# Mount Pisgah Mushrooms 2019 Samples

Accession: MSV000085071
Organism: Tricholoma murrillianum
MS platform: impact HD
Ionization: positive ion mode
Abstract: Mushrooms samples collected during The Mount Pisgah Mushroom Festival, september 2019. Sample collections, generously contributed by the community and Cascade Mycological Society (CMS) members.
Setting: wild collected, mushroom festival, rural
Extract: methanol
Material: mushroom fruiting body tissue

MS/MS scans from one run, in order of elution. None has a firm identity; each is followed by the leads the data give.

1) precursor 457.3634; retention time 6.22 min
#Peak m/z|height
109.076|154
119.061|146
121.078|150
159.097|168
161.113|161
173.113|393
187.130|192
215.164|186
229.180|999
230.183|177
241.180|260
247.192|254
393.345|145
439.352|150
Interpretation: Neutral losses: H2O to 439.352, CH2O2 + H2O to 393.345. Fragments with one fitting formula: 109.076 C6H9N2+.

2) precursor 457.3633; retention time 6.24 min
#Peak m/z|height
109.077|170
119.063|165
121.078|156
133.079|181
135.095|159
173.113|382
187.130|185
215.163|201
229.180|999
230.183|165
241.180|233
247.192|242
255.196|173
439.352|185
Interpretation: Neutral losses: H2O to 439.352.

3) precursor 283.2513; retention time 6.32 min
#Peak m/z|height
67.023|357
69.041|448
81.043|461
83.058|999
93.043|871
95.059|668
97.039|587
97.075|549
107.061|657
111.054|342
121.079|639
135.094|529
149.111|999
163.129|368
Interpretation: No annotation.

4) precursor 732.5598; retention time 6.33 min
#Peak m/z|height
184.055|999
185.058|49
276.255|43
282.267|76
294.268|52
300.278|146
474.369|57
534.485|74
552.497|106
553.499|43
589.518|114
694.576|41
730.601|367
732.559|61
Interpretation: Ion formula probably C40H78NO10+. This scan alone may not settle the call. Much of the strong signal is not assigned to this ion.

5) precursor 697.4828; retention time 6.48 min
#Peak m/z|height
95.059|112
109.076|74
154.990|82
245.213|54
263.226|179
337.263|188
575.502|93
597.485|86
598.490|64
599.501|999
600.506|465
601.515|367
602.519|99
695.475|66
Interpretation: C39H70O8P+; most likely C39H69O8P as [M+H]+. No structure assigned.

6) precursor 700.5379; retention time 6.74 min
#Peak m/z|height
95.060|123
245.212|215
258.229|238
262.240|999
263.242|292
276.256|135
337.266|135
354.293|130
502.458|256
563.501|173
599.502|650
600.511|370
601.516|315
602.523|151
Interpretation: Fragments with one fitting formula: 95.060 C5H7N2+.

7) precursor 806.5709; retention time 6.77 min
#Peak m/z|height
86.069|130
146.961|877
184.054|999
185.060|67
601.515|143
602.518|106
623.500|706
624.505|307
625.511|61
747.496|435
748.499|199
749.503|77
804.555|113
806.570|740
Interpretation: Ion formula probably C46H81NO8P+.

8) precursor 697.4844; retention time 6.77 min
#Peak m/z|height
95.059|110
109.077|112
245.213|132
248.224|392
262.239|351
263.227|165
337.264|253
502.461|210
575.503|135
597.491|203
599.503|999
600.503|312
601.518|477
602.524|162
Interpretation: C39H70O8P+; most likely C39H69O8P as [M+H]+. No structure assigned. Class: Glycerophospholipids.
Assigned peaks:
  575.503 = C37H67O4+
  597.491 = C39H65O4+ loss of H5O4P
  599.503 = C39H67O4+ loss of H3PO4
  601.518 = C39H69O4+ loss of HO4P
  602.524 = C39H70O4+•

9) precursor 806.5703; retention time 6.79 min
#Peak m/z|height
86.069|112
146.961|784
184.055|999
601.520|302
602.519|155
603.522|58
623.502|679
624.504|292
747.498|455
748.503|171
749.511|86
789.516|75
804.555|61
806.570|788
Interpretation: Ion formula probably C46H81NO8P+.
Assigned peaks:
  601.520 = C39H69O4+
  747.498 = C43H72O8P+ loss of C3H9N
  749.511 = C43H74O8P+ loss of C3H7N
  806.570 = C46H81NO8P+ (precursor)

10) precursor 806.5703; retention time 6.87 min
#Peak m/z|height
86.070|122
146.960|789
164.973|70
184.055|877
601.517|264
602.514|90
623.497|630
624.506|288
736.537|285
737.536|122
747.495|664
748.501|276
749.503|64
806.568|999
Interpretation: Ion formula probably C46H81NO8P+.
Assigned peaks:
  601.517 = C39H69O4+
  602.514 = C38H68NO4+
  736.537 = C43H77O7P+•
  747.495 = C43H72O8P+ loss of C3H9N
  806.568 = C46H81NO8P+ (precursor)

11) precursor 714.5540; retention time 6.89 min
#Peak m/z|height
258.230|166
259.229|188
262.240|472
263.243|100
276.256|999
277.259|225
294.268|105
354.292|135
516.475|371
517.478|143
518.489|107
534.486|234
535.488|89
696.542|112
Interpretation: Ion formula probably C40H76NO9+.

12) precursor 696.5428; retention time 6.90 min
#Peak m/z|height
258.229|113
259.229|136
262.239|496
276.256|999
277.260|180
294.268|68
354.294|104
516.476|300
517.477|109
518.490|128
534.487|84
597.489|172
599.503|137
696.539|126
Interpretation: Ion formula probably C40H74NO8+. This ion alone may not settle the call.

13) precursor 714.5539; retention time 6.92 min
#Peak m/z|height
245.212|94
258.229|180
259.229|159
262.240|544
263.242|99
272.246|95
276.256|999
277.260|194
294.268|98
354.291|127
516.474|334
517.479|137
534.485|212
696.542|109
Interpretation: Ion formula probably C40H76NO9+.

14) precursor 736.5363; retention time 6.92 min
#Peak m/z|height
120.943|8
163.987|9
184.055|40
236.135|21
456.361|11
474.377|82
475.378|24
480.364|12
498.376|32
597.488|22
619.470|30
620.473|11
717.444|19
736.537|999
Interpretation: A weak lead: HexCer 34:2;O3, C40H75NO9, [M+Na]+. This ion alone may not settle the call.
Assigned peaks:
  474.377 = C26H52NO6+
  480.364 = C26H51NNaO5+
  498.376 = C26H53NNaO6+
  736.537 = C40H75NNaO9+ (precursor)

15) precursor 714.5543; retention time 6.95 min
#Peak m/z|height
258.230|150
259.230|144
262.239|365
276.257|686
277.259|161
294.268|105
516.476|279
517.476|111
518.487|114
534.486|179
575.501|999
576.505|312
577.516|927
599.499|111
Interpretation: A weak lead: HexCer 34:2;O3, C40H75NO9, [M+H]+. This scan alone may not settle the call.
Assigned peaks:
  259.230 = C18H29N+•
  262.239 = C14H32NO3+
  516.476 = C34H62NO2+
  518.487 = C38H62+•
  534.486 = C34H64NO3+
  575.501 = C37H67O4+
  577.516 = C37H69O4+

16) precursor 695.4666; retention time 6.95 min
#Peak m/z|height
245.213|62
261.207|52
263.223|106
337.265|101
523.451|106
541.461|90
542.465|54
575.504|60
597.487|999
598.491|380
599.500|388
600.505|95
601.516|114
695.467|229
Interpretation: Ion formula probably C39H68O8P+.
Assigned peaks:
  261.207 = C14H29O4+
  263.223 = C14H31O4+
  541.461 = C36H61O3+
  575.504 = C37H67O4+
  597.487 = C39H65O4+ loss of H3PO4
  599.500 = C39H67O4+ loss of HO4P
  695.467 = C39H68O8P+ (precursor)

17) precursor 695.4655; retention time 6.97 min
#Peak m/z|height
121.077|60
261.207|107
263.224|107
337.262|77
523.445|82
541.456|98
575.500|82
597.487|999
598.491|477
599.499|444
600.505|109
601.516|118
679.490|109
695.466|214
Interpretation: Likely the lipid PA 34:2 (C37H69O8P, [M+Na]+). This scan alone may not settle the call.
Assigned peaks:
  261.207 = C14H29O4+
  575.500 = C35H68NaO4+
  597.487 = C37H66NaO4+ loss of H3PO4
  599.499 = C37H68NaO4+ loss of HO4P
  695.466 = C37H69NaO8P+ (precursor)

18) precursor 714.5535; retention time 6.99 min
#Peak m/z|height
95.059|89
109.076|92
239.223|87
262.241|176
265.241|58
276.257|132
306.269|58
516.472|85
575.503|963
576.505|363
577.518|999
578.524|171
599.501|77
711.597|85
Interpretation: Ion formula probably C40H76NO9+. This scan alone may not settle the call.
Assigned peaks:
  575.503 = C37H67O4+
  577.518 = C37H69O4+
  599.501 = C39H67O4+

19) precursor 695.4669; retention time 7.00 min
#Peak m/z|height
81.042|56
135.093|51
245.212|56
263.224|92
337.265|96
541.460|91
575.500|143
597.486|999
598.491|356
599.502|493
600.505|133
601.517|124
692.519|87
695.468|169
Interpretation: Ion formula probably C39H68O8P+.
Assigned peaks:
  541.460 = C36H61O3+
  597.486 = C39H65O4+ loss of H3PO4
  599.502 = C39H67O4+ loss of HO4P
  695.468 = C39H68O8P+ (precursor)

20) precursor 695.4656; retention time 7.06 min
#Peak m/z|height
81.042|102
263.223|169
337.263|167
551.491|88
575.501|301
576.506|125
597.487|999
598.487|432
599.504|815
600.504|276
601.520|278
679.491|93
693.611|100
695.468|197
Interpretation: Likely the lipid PA 34:2 (C37H69O8P, [M+Na]+). This scan alone may not settle the call.
Assigned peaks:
  263.223 = C14H31O4+
  575.501 = C35H68NaO4+
  597.487 = C37H66NaO4+ loss of H3PO4
  599.504 = C37H68NaO4+ loss of HO4P
  695.468 = C37H69NaO8P+ (precursor)

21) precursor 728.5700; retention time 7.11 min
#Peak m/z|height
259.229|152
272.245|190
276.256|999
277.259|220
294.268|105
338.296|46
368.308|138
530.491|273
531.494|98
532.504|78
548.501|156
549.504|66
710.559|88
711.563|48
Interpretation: Ion formula probably C41H78NO9+. This scan alone may not settle the call. Much of the strong signal is not assigned to this ion.

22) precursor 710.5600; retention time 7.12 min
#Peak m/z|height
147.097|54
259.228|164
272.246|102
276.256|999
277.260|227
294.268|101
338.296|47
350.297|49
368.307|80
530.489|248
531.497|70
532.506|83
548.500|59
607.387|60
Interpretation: Ion formula probably C41H76NO8+. This scan alone may not settle the call. Much of the strong signal is not assigned to this ion.

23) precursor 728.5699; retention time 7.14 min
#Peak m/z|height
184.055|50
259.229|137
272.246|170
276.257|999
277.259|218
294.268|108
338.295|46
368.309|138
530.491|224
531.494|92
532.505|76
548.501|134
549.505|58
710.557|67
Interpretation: Ion formula probably C41H78NO9+. This scan alone may not settle the call. Much of the strong signal is not assigned to this ion.

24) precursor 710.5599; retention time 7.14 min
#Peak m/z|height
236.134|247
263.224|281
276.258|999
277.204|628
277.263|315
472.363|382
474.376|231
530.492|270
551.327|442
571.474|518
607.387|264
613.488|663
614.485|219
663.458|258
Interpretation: Ion formula probably C41H76NO8+. This scan alone may not settle the call.

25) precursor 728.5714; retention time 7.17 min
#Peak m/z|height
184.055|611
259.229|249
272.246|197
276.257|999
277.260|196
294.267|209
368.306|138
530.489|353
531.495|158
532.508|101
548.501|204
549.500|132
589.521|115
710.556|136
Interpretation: Ion formula probably C41H78NO9+. This scan alone may not settle the call. Much of the strong signal is not assigned to this ion.

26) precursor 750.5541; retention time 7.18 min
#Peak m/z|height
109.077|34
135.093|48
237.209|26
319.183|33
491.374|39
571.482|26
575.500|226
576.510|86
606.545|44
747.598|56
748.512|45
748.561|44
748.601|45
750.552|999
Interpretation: C41H77NNaO9+; most likely C41H77NO9 as [M+Na]+. No structure assigned. This scan alone may not settle the call.
Assigned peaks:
  491.374 = C30H51O5+
  575.500 = C35H68NaO4+
  750.552 = C41H77NNaO9+ (precursor)

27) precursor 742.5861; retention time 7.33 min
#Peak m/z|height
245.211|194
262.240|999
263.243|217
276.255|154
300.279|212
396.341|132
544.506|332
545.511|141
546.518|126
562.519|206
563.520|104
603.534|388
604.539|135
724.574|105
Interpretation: Ion formula probably C42H80NO9+.

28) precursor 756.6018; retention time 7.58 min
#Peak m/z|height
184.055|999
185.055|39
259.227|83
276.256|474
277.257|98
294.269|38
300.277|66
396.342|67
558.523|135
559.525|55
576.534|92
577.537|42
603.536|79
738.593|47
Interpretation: Ion formula probably C43H82NO9+. This scan alone may not settle the call. Much of the strong signal is not assigned to this ion.

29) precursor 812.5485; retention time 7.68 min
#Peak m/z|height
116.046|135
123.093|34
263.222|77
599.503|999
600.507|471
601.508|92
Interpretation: Ion formula probably C44H79NO10P+.
Assigned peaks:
  263.222 = C14H31O4+
  599.503 = C39H67O4+
